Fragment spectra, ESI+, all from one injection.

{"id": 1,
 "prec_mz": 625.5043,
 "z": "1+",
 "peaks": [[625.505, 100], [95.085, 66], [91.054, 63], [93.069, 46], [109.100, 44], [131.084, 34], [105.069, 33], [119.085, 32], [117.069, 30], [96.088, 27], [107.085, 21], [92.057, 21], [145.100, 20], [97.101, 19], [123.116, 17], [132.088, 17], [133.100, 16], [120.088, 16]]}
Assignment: Small ions: 145.100 C11H13+, 133.100 C10H13+, 131.084 C10H11+, 123.116 C9H15+, 119.085 C9H11+, 117.069 C9H9+, 109.100 C8H13+, 107.085 C8H11+, 105.069 C8H9+, 97.101 C7H13+, 95.085 C7H11+, 93.069 C7H9+, 91.054 C7H7+. Commonly read as 91.054 (benzyl or tropylium), though other structures fit. RT = 41.0 min

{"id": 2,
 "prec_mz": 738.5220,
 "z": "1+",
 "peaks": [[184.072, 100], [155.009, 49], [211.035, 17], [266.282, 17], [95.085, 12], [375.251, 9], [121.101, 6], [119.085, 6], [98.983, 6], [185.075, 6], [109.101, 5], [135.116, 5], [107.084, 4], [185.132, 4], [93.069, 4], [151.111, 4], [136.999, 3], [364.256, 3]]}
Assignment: Tentative composition C38H77NO10P+. This scan alone may not settle the call. Estimated probability 0.75. RT = 41.2 min.
Peaks:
  375.251: C23H35O4+
  266.282: C18H36N+
  211.035: C6H12O6P+
  184.072: C5H15NO4P+
  155.009: C3H8O5P+
  135.116: C10H15+
  121.101: C9H13+
  119.085: C9H11+
  109.101: C8H13+
  98.983: H4O4P+
  95.085: C7H11+

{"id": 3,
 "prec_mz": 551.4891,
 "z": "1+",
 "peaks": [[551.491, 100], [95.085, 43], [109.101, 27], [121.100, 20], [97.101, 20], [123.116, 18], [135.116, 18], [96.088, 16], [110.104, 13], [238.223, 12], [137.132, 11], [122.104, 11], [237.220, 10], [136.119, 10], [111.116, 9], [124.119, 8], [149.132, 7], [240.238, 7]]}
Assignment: Small ions: 149.132 C11H17+, 137.132 C10H17+, 135.116 C10H15+, 123.116 C9H15+, 121.100 C9H13+, 111.116 C8H15+, 109.101 C8H13+, 97.101 C7H13+, 95.085 C7H11+. Tentative formulas, best first: C37H63N2O+ 0.09. RT = 41.4 min

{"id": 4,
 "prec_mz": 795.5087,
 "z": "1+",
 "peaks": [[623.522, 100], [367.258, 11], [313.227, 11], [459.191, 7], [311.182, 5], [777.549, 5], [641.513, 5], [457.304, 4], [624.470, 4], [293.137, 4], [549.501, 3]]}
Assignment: Likely formula C44H77O11P ([M+H-H2O]+, ion C44H76O10P+). Class: Glycerophospholipids. This scan alone may not settle the call. Estimated probability 0.90. RT = 41.6 min.
Peaks:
  623.522: C38H71O6+
  457.304: C25H46O5P+
  367.258: C18H40O5P+

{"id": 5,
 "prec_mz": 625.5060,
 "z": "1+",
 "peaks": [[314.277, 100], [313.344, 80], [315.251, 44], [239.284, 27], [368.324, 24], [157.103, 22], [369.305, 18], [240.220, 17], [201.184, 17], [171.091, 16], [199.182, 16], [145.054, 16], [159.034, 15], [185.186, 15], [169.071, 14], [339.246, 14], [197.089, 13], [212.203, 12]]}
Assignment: Small ions: 171.091 C11H11N2+, 169.071 C6H9N4O2+. RT = 42.0 min

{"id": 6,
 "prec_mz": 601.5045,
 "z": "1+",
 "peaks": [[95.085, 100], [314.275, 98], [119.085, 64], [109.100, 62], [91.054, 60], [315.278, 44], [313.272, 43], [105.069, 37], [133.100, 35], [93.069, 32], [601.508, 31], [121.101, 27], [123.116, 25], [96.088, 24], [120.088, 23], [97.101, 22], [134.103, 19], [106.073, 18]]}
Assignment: Small ions: 133.100 C10H13+, 123.116 C9H15+, 121.101 C9H13+, 119.085 C9H11+, 109.100 C8H13+, 105.069 C8H9+, 97.101 C7H13+, 95.085 C7H11+, 93.069 C7H9+, 91.054 C7H7+. Commonly read as 91.054 (benzyl or tropylium), though other structures fit. RT = 42.2 min

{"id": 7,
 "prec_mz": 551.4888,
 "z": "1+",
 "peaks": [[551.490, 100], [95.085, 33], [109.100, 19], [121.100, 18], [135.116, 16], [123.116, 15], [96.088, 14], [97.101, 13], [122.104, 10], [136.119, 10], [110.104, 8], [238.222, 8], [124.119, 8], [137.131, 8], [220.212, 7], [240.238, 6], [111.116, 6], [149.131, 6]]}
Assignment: Small ions: 149.131 C11H17+, 137.131 C10H17+, 135.116 C10H15+, 123.116 C9H15+, 121.100 C9H13+, 111.116 C8H15+, 109.100 C8H13+, 97.101 C7H13+, 95.085 C7H11+. Tentative formulas, best first: C37H63N2O+ 0.10. RT = 42.4 min

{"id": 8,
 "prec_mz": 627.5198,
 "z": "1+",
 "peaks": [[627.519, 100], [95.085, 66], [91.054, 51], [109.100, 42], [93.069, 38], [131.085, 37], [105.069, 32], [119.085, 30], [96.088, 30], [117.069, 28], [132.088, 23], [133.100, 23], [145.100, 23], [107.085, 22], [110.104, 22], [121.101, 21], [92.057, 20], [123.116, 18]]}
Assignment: Small ions: 145.100 C11H13+, 133.100 C10H13+, 131.085 C10H11+, 123.116 C9H15+, 121.101 C9H13+, 119.085 C9H11+, 117.069 C9H9+, 109.100 C8H13+, 107.085 C8H11+, 105.069 C8H9+, 95.085 C7H11+, 93.069 C7H9+, 91.054 C7H7+. Commonly read as 91.054 (benzyl or tropylium), though other structures fit. RT = 42.5 min

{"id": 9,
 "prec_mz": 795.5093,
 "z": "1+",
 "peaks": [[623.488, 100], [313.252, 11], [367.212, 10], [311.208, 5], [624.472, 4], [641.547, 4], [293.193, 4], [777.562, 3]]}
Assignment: Ion formula C44H76O10P+; adduct and structure open. This scan alone may not settle the call. RT = 42.6 min

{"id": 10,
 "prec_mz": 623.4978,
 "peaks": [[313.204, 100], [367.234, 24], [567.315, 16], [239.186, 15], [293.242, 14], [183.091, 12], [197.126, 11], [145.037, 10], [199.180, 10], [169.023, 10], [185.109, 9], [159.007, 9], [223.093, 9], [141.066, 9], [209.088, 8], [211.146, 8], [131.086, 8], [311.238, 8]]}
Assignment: Ion formula C41H67O4+; adduct and structure open. This scan alone may not settle the call. Much of the strong signal is not assigned to this ion. RT = 43.2 min

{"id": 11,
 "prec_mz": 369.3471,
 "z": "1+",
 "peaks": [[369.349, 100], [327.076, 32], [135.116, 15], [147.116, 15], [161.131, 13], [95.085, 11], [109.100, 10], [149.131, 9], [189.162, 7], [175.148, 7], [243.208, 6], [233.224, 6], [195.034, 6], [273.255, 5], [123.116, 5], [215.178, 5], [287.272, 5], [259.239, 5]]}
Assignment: Tentative composition C27H45+. Estimated probability 0.80. RT = 43.3 min.
Peaks:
  369.349: precursor
  287.272: C21H35+ loss of C6H10
  273.255: C20H33+ loss of C7H12
  259.239: C19H31+
  215.178: C16H23+
  189.162: C14H21+
  175.148: C13H19+
  161.131: C12H17+
  149.131: C11H17+
  147.116: C11H15+
  135.116: C10H15+
  123.116: C9H15+
  109.100: C8H13+
  95.085: C7H11+

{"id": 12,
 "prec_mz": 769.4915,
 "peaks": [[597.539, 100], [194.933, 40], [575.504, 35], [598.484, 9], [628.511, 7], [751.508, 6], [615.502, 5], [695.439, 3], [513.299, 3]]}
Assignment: Tentative composition C40H75NaO10P+. This scan alone may not settle the call. RT = 43.5 min

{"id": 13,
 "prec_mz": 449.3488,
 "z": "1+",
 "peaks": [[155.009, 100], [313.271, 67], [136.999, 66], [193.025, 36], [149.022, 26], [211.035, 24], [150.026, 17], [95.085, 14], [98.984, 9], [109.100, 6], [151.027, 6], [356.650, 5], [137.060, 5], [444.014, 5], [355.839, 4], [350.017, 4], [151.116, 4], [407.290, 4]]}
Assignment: Small ions: 109.100 C8H13+, 95.085 C7H11+. RT = 43.6 min

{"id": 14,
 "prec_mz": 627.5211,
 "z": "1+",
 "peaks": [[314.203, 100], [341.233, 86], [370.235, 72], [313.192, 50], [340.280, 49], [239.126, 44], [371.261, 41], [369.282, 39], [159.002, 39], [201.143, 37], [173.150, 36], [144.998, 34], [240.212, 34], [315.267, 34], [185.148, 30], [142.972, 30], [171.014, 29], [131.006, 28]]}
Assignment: No confident match or formula. RT = 43.9 min

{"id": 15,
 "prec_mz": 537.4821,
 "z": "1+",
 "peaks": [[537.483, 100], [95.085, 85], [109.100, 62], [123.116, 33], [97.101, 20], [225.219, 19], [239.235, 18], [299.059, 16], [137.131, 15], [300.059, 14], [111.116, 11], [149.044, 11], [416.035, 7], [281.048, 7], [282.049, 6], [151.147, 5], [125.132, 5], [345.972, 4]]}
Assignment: Tentative composition C34H65O4+. RT = 44.1 min.
Peaks:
  537.483: precursor
  239.235: C16H31O+
  225.219: C15H29O+
  151.147: C11H19+
  137.131: C10H17+
  125.132: C9H17+
  123.116: C9H15+
  111.116: C8H15+
  109.100: C8H13+
  97.101: C7H13+
  95.085: C7H11+

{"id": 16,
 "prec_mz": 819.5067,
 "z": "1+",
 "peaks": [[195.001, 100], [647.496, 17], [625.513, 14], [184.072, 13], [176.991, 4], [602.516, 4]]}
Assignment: Tentative composition C44H77NaO10P+. Estimated probability 0.52. RT = 44.6 min.
Peaks:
  195.001: C3H9NaO6P+
  184.072: C9H12O4+•

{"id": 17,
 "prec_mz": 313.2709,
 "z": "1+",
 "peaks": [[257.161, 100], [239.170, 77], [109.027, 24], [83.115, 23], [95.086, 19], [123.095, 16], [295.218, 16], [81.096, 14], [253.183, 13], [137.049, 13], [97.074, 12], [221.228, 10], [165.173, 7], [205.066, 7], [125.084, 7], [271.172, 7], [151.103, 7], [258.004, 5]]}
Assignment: Ion formula C19H37O3+; adduct and structure open. This scan alone may not settle the call. Much of the strong signal is not assigned to this ion. RT = 44.7 min

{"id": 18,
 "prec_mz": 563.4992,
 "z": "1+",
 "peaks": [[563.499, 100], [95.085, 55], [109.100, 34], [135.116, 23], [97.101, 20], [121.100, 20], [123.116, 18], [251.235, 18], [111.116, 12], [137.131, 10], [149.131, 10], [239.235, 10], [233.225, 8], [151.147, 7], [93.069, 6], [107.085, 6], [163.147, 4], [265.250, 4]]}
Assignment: Tentative composition C36H67O4+. RT = 45.2 min.
Peaks:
  563.499: precursor
  251.235: C17H31O+
  239.235: C16H31O+
  233.225: C17H29+
  163.147: C12H19+
  151.147: C11H19+
  149.131: C11H17+
  137.131: C10H17+
  135.116: C10H15+
  123.116: C9H15+
  121.100: C9H13+
  111.116: C8H15+
  109.100: C8H13+
  107.085: C8H11+
  97.101: C7H13+
  95.085: C7H11+
  93.069: C7H9+

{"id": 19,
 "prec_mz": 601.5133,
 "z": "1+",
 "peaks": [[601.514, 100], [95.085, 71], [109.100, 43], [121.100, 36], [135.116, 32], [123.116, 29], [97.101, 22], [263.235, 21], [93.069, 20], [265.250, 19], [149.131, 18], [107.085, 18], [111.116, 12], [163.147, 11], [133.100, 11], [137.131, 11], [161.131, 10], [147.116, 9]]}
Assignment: Likely formula C39H70O5 ([M+H-H2O]+, ion C39H69O4+). Estimated probability 0.84. RT = 45.3 min.
Peaks:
  601.514: precursor
  265.250: C18H33O+
  263.235: C18H31O+
  163.147: C12H19+
  161.131: C12H17+
  149.131: C11H17+
  147.116: C11H15+
  137.131: C10H17+
  135.116: C10H15+
  133.100: C10H13+
  123.116: C9H15+
  121.100: C9H13+
  111.116: C8H15+
  109.100: C8H13+
  107.085: C8H11+
  97.101: C7H13+
  95.085: C7H11+
  93.069: C7H9+

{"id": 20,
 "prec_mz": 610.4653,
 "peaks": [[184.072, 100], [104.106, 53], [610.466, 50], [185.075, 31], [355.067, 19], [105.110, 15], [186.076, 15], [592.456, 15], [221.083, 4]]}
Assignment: Tentatively the lipid LPC 24:0 (C32H66NO7P, [M+H]+). What was isolated is the M+2 isotope of that ion. Estimated probability 0.67. RT = 45.5 min

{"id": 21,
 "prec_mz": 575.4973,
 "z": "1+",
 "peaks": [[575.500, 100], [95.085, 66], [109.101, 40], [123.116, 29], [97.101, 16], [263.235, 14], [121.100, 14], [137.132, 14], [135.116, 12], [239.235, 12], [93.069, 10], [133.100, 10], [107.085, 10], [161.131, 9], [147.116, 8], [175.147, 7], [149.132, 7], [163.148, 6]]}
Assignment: Tentative composition C37H67O4+. Estimated probability 0.56. RT = 45.8 min.
Peaks:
  575.500: precursor
  263.235: C18H31O+
  239.235: C16H31O+
  175.147: C13H19+
  163.148: C12H19+
  161.131: C12H17+
  149.132: C11H17+
  147.116: C11H15+
  137.132: C10H17+
  135.116: C10H15+
  133.100: C10H13+
  123.116: C9H15+
  121.100: C9H13+
  109.101: C8H13+
  107.085: C8H11+
  97.101: C7H13+
  95.085: C7H11+
  93.069: C7H9+

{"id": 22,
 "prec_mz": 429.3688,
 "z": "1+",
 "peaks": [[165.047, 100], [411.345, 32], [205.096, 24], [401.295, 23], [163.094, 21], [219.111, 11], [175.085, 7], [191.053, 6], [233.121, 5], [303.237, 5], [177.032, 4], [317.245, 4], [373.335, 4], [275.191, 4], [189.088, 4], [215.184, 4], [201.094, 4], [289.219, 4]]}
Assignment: Ion formula C29H49O2+; adduct and structure open. This scan alone may not settle the call. Much of the strong signal is not assigned to this ion. RT = 45.9 min

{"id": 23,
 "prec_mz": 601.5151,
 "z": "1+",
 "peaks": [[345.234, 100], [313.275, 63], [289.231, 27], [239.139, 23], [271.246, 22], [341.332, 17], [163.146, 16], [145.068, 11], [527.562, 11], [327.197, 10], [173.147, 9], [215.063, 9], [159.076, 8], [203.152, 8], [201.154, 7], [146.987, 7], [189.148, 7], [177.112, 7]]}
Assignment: Ion formula C39H69O4+; adduct and structure open. This scan alone may not settle the call. Much of the strong signal is not assigned to this ion. RT = 46.3 min

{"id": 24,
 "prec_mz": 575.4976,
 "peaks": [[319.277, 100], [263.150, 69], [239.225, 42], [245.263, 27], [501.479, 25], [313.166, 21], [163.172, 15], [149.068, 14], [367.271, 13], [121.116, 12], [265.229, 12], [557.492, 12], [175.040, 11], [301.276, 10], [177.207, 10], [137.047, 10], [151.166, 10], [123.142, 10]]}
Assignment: Ion formula C37H67O4+; adduct and structure open. This scan alone may not settle the call. Much of the strong signal is not assigned to this ion. RT = 46.8 min

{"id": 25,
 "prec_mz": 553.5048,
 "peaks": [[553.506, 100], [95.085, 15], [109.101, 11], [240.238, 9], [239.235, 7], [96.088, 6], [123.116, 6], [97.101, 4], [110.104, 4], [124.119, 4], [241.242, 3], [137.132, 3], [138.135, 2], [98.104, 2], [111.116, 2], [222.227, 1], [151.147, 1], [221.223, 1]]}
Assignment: Small ions: 151.147 C11H19+, 137.132 C10H17+, 123.116 C9H15+, 111.116 C8H15+, 109.101 C8H13+, 97.101 C7H13+, 95.085 C7H11+. RT = 46.9 min

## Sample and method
Source: Mus musculus
Preparation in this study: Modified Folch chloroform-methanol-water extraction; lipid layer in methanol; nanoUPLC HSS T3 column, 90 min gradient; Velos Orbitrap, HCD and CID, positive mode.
Sample: strain: C57BL/6J; material: lung; method: LC-MS/MS lipidomics, HSS T3 column, Velos Orbitrap, positive mode
Project: Lipidomics reveals dramatic lipid compositional changes in the maturing postnatal lung
Repository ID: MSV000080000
